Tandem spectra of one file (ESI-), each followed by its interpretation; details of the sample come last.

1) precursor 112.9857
68.9958;999 [CF3- (CO2 lost)],
112.9855;40 [C2F3O2- precursor]
Result: Tentatively Trifluoroacetic acid, O=C(O)C(F)(F)F (C2HF3O2, [M-H]-). A better scan would help confirm this. (p = 0.66). Observed at 382 s. Energy setting: 57.
Candidates for C2HF3O2 [M-H]-, with the chance of each: Trifluoroacetic acid, O=C(O)C(F)(F)F: 66%; 2,2-difluoro-2-hydroxyacetyl fluoride, O=C(F)C(O)(F)F: 4%; something else: 30%

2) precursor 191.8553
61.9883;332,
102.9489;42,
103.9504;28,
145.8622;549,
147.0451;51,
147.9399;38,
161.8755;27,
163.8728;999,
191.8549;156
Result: Reads as inorganic or metal-containing ion. (p = 0.80). Observed at 381 s. Energy setting: 57.

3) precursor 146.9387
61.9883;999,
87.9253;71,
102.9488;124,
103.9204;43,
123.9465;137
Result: Reads as inorganic or metal-containing ion. (p = 0.80) The spectrum may be mixed. Observed at 373 s. Energy setting: 57.

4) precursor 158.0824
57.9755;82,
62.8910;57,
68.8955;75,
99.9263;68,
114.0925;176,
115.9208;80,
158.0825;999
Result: Likely formula C7H13NO3 ([M-H]-, ion C7H12NO3-). Observed at 376 s. Energy setting: 57.

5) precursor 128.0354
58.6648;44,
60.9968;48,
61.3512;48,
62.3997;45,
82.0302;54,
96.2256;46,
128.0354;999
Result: The ion is C5H6NO3-. A better scan would help confirm this. Observed at 379 s. Energy setting: 57.

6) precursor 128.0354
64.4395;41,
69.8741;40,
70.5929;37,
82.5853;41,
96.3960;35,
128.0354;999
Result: Best ion formula, uncertain: C5H6NO3-. A better scan would help confirm this. Observed at 374 s. Energy setting: 57.

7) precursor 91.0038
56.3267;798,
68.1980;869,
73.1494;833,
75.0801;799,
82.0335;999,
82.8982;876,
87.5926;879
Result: Best ion formula, uncertain: C2H3O4-. Much of the strong signal is not assigned to this ion. Observed at 374 s. Energy setting: 57.

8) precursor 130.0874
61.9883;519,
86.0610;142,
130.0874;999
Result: The ion is C6H12NO2-. A better scan would help confirm this. Observed at 376 s. Energy setting: 57.

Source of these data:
Species named by the depositors: Eggerthella lenta
Acquired on: Thermo Q Exactive HF hybrid Orbitrap
Sample: material: Bacterial culture supernatant; time point: TP4; arg group: R; time: 56; chromatography: HILIC; ACQUITY UPLC BEH Amide (150 x 2.1mm,1.7um); sample: R_2243_TP4i_3
Study: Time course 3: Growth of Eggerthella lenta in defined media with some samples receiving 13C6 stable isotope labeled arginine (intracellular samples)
